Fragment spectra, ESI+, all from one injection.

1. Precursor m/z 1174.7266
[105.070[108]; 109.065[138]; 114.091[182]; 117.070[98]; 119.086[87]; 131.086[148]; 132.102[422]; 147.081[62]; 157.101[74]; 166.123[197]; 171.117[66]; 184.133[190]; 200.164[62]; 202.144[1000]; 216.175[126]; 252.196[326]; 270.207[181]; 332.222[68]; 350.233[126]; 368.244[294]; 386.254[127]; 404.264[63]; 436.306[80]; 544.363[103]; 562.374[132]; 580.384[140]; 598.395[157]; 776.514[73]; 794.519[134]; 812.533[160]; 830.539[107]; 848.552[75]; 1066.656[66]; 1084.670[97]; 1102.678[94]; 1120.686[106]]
By mass alone: 171.117 C13H15+, 166.123 C10H16NO+, 157.101 C12H13+, 132.102 C6H14NO2+, 131.086 C10H11+, 119.086 C9H11+, 117.070 C9H9+, 114.091 C6H12NO+, 109.065 C7H9O+, 105.070 C8H9+. Observed at 285 s.

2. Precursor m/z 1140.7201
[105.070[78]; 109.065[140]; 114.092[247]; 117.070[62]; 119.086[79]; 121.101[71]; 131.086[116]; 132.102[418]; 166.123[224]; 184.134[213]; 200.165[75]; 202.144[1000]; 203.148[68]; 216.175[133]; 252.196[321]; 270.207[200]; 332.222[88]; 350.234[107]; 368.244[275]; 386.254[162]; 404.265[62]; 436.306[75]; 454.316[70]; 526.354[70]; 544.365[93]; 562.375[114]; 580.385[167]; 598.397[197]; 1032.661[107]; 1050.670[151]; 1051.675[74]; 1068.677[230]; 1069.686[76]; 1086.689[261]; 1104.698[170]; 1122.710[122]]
Tentatively Linearmycin A, CC(=CC=CC=CC=CCCC=CC(C)C(O)C(C)C(O)C=CC=CC=CC=CC=CCC(O)C(C)C(=O)CC(O)CC(O)CC(O)C=CCC(O)CC(O)CC(O)CC(O)C=CCC(O)C=CCC(O)CC(O)CCCN)C(=O)O or a related isomer (C64H101NO16, [M+H]+). (p = 0.51). Observed at 293 s.
Possible structures for C64H101NO16 [M+H]+ (probability): Linearmycin A, CC(=CC=CC=CC=CCCC=CC(C)C(O)C(C)C(O)C=CC=CC=CC=CC=CCC(O)C(C)C(=O)CC(O)CC(O)CC(O)C=CCC(O)CC(O)CC(O)CC(O)C=CCC(O)C=CCC(O)CC(O)CCCN)C(=O)O, p=0.11; something else, p=0.89
Peaks: 1122.710 = C64H100NO15+ (loss of H2O); 1104.698 = C64H98NO14+ (loss of 2 H2O); 1086.689 = C64H96NO13+ (loss of 3 H2O); 1069.686 = C61H97O15+ (loss of C3H5NO); 1068.677 = C64H94NO12+ (loss of H8O4); 1032.661 = C57H94NO15+; 454.316 = C25H44NO6+; 436.306 = C25H42NO5+; 404.265 = C20H38NO7+; 386.254 = C20H36NO6+; 368.244 = C20H34NO5+; 350.234 = C20H32NO4+; 332.222 = C20H30NO3+; 270.207 = C15H28NO3+; 252.196 = C15H26NO2+; 216.175 = C15H22N+; 202.144 = C10H20NO3+; 200.165 = C11H22NO2+; 184.134 = C10H18NO2+; 166.123 = C10H16NO+; 132.102 = C6H14NO2+; 131.086 = C10H11+; 121.101 = C9H13+; 119.086 = C9H11+; 117.070 = C9H9+; 114.092 = C6H12NO+; 109.065 = C7H9O+; 105.070 = C8H9+

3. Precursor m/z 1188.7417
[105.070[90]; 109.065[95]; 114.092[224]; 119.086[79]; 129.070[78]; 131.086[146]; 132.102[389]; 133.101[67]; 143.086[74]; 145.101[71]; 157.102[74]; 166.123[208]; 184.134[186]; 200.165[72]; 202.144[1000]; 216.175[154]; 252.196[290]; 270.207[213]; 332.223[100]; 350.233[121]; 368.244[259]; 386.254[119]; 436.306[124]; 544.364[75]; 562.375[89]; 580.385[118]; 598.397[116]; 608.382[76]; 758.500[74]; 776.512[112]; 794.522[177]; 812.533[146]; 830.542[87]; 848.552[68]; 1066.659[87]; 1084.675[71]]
By mass alone: 166.123 C10H16NO+, 157.102 C12H13+, 145.101 C11H13+, 143.086 C11H11+, 133.101 C10H13+, 132.102 C6H14NO2+, 131.086 C10H11+, 129.070 C10H9+, 119.086 C9H11+, 114.092 C6H12NO+, 109.065 C7H9O+, 105.070 C8H9+. Observed at 298 s.

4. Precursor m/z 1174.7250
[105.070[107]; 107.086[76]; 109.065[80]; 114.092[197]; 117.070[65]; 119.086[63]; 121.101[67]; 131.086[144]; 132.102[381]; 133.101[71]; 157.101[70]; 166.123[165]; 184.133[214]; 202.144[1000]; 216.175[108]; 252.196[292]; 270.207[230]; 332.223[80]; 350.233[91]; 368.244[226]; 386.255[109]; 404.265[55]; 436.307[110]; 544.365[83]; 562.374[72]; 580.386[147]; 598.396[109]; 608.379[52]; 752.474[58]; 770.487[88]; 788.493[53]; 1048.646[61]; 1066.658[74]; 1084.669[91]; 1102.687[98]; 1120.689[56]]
By mass alone: 166.123 C10H16NO+, 157.101 C12H13+, 133.101 C10H13+, 132.102 C6H14NO2+, 131.086 C10H11+, 121.101 C9H13+, 119.086 C9H11+, 117.070 C9H9+, 114.092 C6H12NO+, 109.065 C7H9O+, 107.086 C8H11+, 105.070 C8H9+. Observed at 290 s.

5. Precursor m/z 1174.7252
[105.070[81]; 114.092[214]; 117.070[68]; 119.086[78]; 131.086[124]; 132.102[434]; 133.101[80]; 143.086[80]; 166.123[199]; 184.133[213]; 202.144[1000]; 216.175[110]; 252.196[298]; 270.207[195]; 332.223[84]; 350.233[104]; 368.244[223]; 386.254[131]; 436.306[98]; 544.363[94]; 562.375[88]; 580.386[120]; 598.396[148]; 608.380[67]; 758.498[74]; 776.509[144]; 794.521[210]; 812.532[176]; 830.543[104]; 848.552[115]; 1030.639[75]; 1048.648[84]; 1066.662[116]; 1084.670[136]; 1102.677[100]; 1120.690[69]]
By mass alone: 166.123 C10H16NO+, 143.086 C11H11+, 133.101 C10H13+, 132.102 C6H14NO2+, 131.086 C10H11+, 119.086 C9H11+, 117.070 C9H9+, 114.092 C6H12NO+, 105.070 C8H9+. Observed at 280 s.

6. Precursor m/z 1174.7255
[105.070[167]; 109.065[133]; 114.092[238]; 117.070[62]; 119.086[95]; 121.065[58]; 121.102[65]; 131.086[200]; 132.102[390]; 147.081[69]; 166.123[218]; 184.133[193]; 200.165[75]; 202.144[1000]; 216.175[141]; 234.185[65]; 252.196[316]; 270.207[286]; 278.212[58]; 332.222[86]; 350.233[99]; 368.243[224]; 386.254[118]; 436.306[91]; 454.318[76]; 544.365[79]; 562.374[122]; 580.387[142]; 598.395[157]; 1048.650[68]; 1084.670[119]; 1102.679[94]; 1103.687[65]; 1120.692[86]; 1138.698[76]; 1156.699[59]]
By mass alone: 166.123 C10H16NO+, 132.102 C6H14NO2+, 131.086 C10H11+, 121.102 C9H13+, 121.065 C8H9O+, 119.086 C9H11+, 117.070 C9H9+, 114.092 C6H12NO+, 109.065 C7H9O+, 105.070 C8H9+. Observed at 295 s.

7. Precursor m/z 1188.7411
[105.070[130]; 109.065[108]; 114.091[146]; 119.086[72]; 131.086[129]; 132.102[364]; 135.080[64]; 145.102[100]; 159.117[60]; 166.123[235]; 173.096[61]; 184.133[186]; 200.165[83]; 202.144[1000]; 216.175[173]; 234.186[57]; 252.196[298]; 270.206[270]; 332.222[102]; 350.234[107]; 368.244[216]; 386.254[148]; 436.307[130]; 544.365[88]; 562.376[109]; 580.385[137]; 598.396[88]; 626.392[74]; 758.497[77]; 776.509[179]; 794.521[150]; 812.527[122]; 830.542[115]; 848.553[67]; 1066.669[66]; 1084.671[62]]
By mass alone: 166.123 C10H16NO+, 159.117 C12H15+, 145.102 C11H13+, 132.102 C6H14NO2+, 131.086 C10H11+, 119.086 C9H11+, 114.091 C6H12NO+, 109.065 C7H9O+, 105.070 C8H9+. Observed at 292 s.

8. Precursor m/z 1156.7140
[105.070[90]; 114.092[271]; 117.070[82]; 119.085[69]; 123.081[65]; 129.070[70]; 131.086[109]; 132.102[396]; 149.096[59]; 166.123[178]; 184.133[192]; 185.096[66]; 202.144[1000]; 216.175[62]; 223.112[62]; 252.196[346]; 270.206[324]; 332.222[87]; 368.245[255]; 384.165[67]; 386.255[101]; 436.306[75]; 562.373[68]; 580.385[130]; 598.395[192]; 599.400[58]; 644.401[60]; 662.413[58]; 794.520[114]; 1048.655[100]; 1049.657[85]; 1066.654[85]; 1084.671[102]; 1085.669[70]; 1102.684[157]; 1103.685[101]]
Losses from the precursor: 3 H2O to 1102.684. By mass alone: 166.123 C10H16NO+, 132.102 C6H14NO2+, 131.086 C10H11+, 129.070 C10H9+, 123.081 C8H11O+, 119.085 C9H11+, 117.070 C9H9+, 114.092 C6H12NO+, 105.070 C8H9+. Observed at 298 s.

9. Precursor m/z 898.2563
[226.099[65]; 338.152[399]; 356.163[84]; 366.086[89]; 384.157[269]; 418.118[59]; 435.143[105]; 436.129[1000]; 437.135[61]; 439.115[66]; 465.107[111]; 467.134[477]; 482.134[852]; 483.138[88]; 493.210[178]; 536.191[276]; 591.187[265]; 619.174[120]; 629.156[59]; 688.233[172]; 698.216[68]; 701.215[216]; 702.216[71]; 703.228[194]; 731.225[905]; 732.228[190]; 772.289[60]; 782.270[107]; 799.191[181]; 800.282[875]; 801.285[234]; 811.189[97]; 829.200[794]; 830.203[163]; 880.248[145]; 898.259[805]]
Losses from the precursor: H2O to 880.248, H3PO4 to 800.282. Observed at 260 s.

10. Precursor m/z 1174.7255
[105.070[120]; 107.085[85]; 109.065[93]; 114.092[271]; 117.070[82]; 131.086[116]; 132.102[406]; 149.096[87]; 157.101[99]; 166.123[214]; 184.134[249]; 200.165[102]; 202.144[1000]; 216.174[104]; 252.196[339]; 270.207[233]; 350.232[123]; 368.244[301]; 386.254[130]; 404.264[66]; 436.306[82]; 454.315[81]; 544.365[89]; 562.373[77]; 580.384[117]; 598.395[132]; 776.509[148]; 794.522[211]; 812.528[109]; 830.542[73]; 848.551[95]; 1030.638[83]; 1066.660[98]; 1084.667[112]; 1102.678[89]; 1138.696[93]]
By mass alone: 166.123 C10H16NO+, 157.101 C12H13+, 132.102 C6H14NO2+, 131.086 C10H11+, 117.070 C9H9+, 114.092 C6H12NO+, 109.065 C7H9O+, 107.085 C8H11+, 105.070 C8H9+. Observed at 274 s.

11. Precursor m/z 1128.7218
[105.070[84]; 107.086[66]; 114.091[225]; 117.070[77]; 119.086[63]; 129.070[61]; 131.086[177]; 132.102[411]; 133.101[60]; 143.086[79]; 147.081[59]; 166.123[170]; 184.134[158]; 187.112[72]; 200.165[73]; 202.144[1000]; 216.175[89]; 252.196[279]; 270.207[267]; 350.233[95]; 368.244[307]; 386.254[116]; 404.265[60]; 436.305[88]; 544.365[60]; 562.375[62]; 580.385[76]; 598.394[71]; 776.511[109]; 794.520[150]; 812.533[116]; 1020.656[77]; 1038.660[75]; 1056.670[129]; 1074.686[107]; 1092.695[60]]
Losses from the precursor: 3 H2O to 1074.686. By mass alone: 166.123 C10H16NO+, 143.086 C11H11+, 133.101 C10H13+, 132.102 C6H14NO2+, 131.086 C10H11+, 129.070 C10H9+, 119.086 C9H11+, 117.070 C9H9+, 114.091 C6H12NO+, 107.086 C8H11+, 105.070 C8H9+. Observed at 297 s.

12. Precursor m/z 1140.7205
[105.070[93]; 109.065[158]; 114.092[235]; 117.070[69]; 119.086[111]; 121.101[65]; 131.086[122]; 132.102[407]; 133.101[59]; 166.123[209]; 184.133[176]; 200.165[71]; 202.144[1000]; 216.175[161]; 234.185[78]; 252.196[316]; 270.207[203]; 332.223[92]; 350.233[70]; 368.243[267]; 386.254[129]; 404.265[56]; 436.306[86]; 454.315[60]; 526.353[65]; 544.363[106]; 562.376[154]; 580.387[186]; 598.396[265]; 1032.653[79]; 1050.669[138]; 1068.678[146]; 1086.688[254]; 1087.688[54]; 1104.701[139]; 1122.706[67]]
Tentatively Linearmycin A, CC(=CC=CC=CC=CCCC=CC(C)C(O)C(C)C(O)C=CC=CC=CC=CC=CCC(O)C(C)C(=O)CC(O)CC(O)CC(O)C=CCC(O)CC(O)CC(O)CC(O)C=CCC(O)C=CCC(O)CC(O)CCCN)C(=O)O or a related isomer (C64H101NO16, [M+H]+). (p = 0.51). Observed at 298 s.
Possible structures for C64H101NO16 [M+H]+ (probability): Linearmycin A, CC(=CC=CC=CC=CCCC=CC(C)C(O)C(C)C(O)C=CC=CC=CC=CC=CCC(O)C(C)C(=O)CC(O)CC(O)CC(O)C=CCC(O)CC(O)CC(O)CC(O)C=CCC(O)C=CCC(O)CC(O)CCCN)C(=O)O, p=0.11; something else, p=0.89
Peaks: 1122.706 = C64H100NO15+ (loss of H2O); 1104.701 = C64H98NO14+ (loss of 2 H2O); 1087.688 = C61H99O16+ (loss of C3H3N); 1086.688 = C64H96NO13+ (loss of 3 H2O); 1068.678 = C64H94NO12+ (loss of H8O4); 454.315 = C25H44NO6+; 436.306 = C25H42NO5+; 404.265 = C20H38NO7+; 386.254 = C20H36NO6+; 368.243 = C20H34NO5+; 350.233 = C20H32NO4+; 332.223 = C20H30NO3+; 270.207 = C15H28NO3+; 252.196 = C15H26NO2+; 234.185 = C15H24NO+; 216.175 = C15H22N+; 202.144 = C10H20NO3+; 200.165 = C11H22NO2+; 184.133 = C10H18NO2+; 166.123 = C10H16NO+; 133.101 = C10H13+; 132.102 = C6H14NO2+; 131.086 = C10H11+; 121.101 = C9H13+; 119.086 = C9H11+; 117.070 = C9H9+; 114.092 = C6H12NO+; 109.065 = C7H9O+; 105.070 = C8H9+

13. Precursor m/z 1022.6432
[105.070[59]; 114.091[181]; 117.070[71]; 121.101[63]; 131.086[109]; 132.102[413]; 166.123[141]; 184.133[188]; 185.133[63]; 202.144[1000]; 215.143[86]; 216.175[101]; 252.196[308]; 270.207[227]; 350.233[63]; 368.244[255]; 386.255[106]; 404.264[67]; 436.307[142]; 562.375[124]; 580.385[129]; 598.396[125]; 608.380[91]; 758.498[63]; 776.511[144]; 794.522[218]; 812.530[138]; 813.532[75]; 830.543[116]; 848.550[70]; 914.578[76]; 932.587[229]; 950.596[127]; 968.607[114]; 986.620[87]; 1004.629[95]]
By mass alone: 166.123 C10H16NO+, 132.102 C6H14NO2+, 131.086 C10H11+, 121.101 C9H13+, 117.070 C9H9+, 105.070 C8H9+. Observed at 262 s.

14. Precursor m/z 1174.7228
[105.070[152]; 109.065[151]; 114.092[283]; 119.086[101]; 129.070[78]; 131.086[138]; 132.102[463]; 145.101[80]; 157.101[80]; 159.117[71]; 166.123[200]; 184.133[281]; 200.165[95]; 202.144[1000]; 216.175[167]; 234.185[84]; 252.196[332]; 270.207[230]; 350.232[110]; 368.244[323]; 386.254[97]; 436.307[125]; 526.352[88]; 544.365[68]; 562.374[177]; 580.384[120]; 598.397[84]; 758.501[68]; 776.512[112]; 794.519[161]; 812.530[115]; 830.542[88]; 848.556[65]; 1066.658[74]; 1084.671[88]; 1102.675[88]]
By mass alone: 166.123 C10H16NO+, 159.117 C12H15+, 157.101 C12H13+, 145.101 C11H13+, 132.102 C6H14NO2+, 131.086 C10H11+, 129.070 C10H9+, 119.086 C9H11+, 114.092 C6H12NO+, 109.065 C7H9O+, 105.070 C8H9+. Observed at 283 s.

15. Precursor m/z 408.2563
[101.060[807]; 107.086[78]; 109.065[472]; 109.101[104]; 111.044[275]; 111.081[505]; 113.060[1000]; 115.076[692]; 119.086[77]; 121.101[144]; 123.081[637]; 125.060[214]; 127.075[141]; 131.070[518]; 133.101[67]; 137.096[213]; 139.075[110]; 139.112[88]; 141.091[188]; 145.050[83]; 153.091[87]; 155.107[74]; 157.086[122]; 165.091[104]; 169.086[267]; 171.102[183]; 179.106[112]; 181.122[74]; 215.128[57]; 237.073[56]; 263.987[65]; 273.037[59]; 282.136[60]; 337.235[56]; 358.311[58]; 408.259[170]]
Likely formula C19H34O8 ([M+NH4]+, ion C19H38NO8+). (p = 0.77). Observed at 293 s.
Peaks: 408.259 = C19H38NO8+ precursor; 215.128 = C11H19O4+; 181.122 = C11H17O2+; 179.106 = C11H15O2+; 171.102 = C9H15O3+; 169.086 = C9H13O3+; 165.091 = C10H13O2+; 157.086 = C8H13O3+; 155.107 = C9H15O2+; 153.091 = C9H13O2+; 145.050 = C6H9O4+; 141.091 = C8H13O2+; 139.112 = C9H15O+; 139.075 = C8H11O2+; 137.096 = C9H13O+; 133.101 = C10H13+; 131.070 = C6H11O3+; 127.075 = C7H11O2+; 125.060 = C7H9O2+; 123.081 = C8H11O+; 121.101 = C9H13+; 119.086 = C9H11+; 115.076 = C6H11O2+; 113.060 = C6H9O2+; 111.081 = C7H11O+; 111.044 = C6H7O2+; 109.101 = C8H13+; 109.065 = C7H9O+; 107.086 = C8H11+; 101.060 = C5H9O2+

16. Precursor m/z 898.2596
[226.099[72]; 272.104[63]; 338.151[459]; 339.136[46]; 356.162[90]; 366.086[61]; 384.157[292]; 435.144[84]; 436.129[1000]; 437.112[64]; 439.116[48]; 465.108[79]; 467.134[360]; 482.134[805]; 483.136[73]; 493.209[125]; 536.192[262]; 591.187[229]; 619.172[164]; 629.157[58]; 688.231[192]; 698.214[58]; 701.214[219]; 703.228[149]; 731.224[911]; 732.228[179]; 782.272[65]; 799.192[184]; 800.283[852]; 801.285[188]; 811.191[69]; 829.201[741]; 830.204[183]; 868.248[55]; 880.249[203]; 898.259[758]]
Losses from the precursor: H2O to 880.249, H3PO4 to 800.283. Observed at 259 s.

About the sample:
Organism: Streptomyces sp.
Acquired on: Q Exactive
Material: culture extract
Extract: methanol
Time: 14 days
Method: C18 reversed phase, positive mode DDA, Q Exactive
Medium: ISP-2 agar
Study: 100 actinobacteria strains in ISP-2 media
